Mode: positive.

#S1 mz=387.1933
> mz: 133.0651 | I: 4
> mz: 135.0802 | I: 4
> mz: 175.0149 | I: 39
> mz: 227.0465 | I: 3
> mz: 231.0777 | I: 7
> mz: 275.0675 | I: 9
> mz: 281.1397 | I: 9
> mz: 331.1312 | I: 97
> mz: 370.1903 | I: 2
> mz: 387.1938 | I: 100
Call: Ion formula probably C21H27N2O5+. A better scan would help confirm this. RT 41 s.

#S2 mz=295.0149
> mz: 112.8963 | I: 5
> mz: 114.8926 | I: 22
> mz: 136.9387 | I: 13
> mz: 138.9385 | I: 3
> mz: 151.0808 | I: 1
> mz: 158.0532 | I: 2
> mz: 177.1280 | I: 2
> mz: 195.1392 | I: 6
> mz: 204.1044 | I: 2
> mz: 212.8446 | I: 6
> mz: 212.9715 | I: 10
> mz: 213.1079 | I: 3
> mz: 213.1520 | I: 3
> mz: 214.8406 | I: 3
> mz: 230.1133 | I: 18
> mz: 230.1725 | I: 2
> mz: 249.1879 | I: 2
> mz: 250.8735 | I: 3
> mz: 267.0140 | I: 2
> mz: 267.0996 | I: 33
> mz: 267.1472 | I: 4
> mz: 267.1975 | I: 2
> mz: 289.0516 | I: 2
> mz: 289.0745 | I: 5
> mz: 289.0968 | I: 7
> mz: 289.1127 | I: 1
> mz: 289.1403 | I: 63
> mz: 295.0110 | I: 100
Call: Reads as inorganic or metal-containing ion. A better scan would help confirm this. Confidence 0.62. RT 26 s.

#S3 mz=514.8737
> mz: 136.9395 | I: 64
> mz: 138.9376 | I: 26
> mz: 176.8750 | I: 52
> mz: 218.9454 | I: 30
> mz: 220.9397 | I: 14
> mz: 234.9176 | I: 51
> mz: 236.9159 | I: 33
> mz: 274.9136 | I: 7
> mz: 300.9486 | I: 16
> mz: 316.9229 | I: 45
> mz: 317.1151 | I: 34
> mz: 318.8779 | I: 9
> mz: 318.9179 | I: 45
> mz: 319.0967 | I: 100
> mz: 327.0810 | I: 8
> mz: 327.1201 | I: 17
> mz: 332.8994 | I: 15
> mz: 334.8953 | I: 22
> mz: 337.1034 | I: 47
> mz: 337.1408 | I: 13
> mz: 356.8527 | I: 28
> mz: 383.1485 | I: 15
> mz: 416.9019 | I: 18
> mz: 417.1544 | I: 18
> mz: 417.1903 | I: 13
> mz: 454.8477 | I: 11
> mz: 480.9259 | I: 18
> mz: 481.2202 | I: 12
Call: Reads as inorganic or metal-containing ion. A better scan would help confirm this. Confidence 0.63. RT 28 s.

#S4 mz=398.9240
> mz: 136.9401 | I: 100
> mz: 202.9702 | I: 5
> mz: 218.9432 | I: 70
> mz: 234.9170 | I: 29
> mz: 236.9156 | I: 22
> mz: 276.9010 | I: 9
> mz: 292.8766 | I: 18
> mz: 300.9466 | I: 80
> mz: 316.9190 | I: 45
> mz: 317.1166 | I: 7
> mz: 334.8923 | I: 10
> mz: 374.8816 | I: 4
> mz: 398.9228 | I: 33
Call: Reads as inorganic or metal-containing ion. Confidence 0.80. RT 24 s.

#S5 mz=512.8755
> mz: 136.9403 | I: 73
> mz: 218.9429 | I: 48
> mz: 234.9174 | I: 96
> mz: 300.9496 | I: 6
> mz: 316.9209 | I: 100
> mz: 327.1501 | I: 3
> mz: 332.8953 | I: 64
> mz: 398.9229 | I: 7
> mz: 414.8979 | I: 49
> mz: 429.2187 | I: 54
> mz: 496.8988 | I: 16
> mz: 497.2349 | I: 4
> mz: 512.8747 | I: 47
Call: Reads as inorganic or metal-containing ion. Confidence 0.80. RT 25 s.

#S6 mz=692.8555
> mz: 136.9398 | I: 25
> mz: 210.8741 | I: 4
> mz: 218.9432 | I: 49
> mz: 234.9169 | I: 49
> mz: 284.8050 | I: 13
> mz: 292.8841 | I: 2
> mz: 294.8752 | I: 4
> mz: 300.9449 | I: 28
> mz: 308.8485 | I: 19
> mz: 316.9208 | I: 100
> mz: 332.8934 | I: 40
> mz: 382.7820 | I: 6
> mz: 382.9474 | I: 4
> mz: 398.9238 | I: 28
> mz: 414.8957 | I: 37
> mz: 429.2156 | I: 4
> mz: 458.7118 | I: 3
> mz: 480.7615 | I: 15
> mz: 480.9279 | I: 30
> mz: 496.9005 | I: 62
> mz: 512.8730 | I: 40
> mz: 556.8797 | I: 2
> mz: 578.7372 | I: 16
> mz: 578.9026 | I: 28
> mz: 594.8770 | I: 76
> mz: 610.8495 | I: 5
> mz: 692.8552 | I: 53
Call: Reads as inorganic or metal-containing ion. Confidence 0.80. RT 25 s.

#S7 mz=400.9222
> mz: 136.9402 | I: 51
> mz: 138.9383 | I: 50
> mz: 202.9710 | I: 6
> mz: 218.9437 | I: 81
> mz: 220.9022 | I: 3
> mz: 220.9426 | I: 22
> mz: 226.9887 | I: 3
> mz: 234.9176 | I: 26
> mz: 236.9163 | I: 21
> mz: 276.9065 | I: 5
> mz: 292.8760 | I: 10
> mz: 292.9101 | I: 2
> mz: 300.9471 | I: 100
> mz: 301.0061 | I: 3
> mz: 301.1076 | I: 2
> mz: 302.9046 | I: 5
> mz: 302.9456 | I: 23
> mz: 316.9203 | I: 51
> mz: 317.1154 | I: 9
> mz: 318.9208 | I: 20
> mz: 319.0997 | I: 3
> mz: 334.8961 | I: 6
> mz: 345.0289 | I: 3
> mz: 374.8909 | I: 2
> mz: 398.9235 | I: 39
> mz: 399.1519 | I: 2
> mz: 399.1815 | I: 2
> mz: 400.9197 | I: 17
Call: Reads as inorganic or metal-containing ion. Confidence 0.80. RT 24 s.

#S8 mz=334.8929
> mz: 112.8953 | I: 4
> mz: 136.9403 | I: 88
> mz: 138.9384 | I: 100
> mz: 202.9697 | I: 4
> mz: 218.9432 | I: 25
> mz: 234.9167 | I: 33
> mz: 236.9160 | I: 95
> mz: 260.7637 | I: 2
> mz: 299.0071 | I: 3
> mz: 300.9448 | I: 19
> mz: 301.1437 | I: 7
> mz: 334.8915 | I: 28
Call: Reads as inorganic or metal-containing ion. Confidence 0.80. RT 24 s.

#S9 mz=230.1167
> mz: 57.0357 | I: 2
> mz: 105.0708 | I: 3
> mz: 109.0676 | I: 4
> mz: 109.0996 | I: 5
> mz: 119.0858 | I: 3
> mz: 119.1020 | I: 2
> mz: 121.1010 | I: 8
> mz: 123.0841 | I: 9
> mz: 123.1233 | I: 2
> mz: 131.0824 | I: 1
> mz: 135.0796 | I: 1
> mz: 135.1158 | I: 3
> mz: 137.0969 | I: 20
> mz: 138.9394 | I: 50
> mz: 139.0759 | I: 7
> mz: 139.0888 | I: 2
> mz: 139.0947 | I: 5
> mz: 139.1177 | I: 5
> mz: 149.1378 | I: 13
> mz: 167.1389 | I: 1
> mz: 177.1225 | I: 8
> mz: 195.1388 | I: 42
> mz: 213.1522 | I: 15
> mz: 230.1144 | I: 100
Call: Low-mass fragments fit 137.0969 C9H13O+, 121.1010 C9H13+, 119.0858 C9H11+, 105.0708 C8H9+. No confident formula. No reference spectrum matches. RT 26 s.

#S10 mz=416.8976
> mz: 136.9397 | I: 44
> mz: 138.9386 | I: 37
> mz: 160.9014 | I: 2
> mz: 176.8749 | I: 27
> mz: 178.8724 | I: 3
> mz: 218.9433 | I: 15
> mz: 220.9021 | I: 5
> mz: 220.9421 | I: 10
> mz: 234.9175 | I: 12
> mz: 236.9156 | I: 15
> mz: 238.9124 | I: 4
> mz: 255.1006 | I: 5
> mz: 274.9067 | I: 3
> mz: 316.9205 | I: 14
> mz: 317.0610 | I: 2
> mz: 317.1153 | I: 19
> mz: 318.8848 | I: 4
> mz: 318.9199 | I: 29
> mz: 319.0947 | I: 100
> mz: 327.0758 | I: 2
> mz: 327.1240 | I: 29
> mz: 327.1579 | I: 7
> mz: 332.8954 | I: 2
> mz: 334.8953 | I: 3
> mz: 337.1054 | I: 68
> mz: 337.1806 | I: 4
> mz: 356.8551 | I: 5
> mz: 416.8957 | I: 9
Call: Reads as inorganic or metal-containing ion. Confidence 0.80. RT 27 s.

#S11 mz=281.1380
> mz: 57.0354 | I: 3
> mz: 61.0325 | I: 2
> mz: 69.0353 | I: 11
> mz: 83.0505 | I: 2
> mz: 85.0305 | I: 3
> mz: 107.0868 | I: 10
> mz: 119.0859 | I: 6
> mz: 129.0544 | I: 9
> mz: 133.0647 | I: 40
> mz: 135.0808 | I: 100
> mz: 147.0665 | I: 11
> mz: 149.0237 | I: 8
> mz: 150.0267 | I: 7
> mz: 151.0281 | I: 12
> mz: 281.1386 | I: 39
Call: Composition C15H21O5+; not identified further. A better scan would help confirm this. Confidence 0.93. RT 41 s.
Peak formulas, by exact mass: 119.0859 C9H11+ | 129.0544 C6H9O3+ | 133.0647 C9H9O+ | 135.0808 C9H11O+ | 149.0237 C8H5O3+ | 281.1386 C15H21O5+ (precursor)

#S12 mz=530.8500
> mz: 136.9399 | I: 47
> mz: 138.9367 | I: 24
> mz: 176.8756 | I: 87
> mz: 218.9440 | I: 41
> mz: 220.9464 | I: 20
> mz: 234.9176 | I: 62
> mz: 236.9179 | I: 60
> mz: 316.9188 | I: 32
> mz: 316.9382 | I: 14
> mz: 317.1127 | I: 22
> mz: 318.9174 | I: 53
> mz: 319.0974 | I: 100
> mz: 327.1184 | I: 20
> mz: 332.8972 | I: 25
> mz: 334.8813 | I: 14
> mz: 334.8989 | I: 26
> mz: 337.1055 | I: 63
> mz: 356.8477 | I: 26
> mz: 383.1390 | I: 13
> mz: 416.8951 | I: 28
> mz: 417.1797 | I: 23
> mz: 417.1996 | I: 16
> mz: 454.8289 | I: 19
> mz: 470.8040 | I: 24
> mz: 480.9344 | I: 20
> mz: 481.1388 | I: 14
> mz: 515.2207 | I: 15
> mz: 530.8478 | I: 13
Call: Reads as inorganic or metal-containing ion. Confidence 0.65. RT 28 s.

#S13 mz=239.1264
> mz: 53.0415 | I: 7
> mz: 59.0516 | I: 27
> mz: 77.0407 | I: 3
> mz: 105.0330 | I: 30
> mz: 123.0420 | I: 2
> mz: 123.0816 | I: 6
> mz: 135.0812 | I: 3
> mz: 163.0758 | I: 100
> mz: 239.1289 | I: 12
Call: Ion C13H19O4+, likely [M+H]+ of C13H18O4; structure open. Likely class: Benzene and substituted derivatives. A better scan would help confirm this. Confidence 0.84. RT 31 s.
Structure candidates for C13H18O4 [M+H]+, most likely first: 1-(2-hydroxypropoxy)propan-2-yl benzoate, CC(O)COCC(C)OC(=O)c1ccccc1, p=0.14 | 1-(1-hydroxypropan-2-yloxy)propan-2-yl benzoate, CC(CO)OCC(C)OC(=O)c1ccccc1, p=0.04 | other, p=0.82
Peak formulas, by exact mass: 105.0330 C7H5O+ | 163.0758 C10H11O2+ | 239.1289 C13H19O4+ (precursor)

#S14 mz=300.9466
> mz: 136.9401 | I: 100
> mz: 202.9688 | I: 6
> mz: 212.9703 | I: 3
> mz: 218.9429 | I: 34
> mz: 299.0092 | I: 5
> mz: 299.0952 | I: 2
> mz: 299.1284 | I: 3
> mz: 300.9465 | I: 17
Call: Reads as inorganic or metal-containing ion. Confidence 0.80. RT 24 s.

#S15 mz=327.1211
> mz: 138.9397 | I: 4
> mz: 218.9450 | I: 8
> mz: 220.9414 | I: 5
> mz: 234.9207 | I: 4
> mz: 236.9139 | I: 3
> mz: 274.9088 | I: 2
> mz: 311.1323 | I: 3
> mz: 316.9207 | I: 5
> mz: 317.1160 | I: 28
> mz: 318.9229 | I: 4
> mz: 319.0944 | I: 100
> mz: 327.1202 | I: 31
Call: Ion formula probably C17H20NaO5+. A better scan would help confirm this. Much of the strong signal is not assigned to this ion. RT 27 s.

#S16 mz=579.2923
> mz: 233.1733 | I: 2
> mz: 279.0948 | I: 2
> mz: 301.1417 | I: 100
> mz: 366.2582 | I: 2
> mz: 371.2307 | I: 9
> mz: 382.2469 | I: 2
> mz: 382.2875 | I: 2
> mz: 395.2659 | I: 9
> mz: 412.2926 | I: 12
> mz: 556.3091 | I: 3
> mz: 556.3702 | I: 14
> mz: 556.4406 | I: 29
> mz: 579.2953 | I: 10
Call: Composition C32H44NaO8+; not identified further. A better scan would help confirm this. Confidence 0.95. RT 9 s.

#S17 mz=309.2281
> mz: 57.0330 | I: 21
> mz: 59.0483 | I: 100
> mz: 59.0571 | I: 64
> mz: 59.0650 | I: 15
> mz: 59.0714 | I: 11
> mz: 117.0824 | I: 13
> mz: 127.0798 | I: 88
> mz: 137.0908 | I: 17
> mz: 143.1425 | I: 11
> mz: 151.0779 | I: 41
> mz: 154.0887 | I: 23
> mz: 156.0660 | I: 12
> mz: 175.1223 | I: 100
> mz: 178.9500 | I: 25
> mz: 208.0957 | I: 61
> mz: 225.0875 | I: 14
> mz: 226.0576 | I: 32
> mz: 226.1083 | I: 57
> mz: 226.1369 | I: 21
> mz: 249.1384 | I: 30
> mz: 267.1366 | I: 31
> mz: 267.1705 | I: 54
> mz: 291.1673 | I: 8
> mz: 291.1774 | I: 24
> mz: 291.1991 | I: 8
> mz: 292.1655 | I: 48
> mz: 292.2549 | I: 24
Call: Low-mass fragments fit 59.0483 C3H7O+, 57.0330 C3H5O+. No confident formula. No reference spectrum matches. RT 12 s.

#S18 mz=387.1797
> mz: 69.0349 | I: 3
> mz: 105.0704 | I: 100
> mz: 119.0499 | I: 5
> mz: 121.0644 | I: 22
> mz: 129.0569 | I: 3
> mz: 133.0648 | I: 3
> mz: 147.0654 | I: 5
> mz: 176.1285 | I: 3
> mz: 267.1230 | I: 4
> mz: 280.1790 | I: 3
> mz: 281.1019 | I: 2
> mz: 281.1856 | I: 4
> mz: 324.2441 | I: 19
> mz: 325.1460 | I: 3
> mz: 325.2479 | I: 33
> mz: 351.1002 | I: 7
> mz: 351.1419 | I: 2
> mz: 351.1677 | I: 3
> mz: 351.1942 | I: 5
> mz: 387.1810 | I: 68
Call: Ion C22H27O6+, likely [M+H]+ of C22H26O6; structure open. Confidence 0.75. RT 32 s.
Structure candidates for C22H26O6 [M+H]+, most likely first: Cc1ccc(C2OC3COC(c4ccc(C)cc4)OC3C(C(O)CO)O2)cc1, p=0.48 | Cc1cccc(C2OC3COC(c4cccc(C)c4)OC3C(C(O)CO)O2)c1, p=0.04 | Cc1ccc(C2OC3COC(c4ccccc4C)OC3C(C(O)CO)O2)cc1, p=0.04 | other, p=0.44
Peak formulas, by exact mass: 105.0704 C8H9+ | 119.0499 C8H7O+ | 121.0644 C8H9O+ | 147.0654 C6H11O4+ | 387.1810 C22H27O6+ (precursor)

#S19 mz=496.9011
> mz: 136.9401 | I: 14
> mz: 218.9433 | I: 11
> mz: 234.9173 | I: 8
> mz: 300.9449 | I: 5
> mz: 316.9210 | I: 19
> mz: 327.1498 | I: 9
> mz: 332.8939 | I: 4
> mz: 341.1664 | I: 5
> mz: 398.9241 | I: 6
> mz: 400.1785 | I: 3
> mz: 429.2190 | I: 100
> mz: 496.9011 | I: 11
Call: Reads as inorganic or metal-containing ion. Confidence 0.80. RT 24 s.

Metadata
Organism: Mus musculus
Material: retinal tissue
Genotype: Abca1/Abcg1 double knockout, cone specific
Time: 1 year old
Dataset: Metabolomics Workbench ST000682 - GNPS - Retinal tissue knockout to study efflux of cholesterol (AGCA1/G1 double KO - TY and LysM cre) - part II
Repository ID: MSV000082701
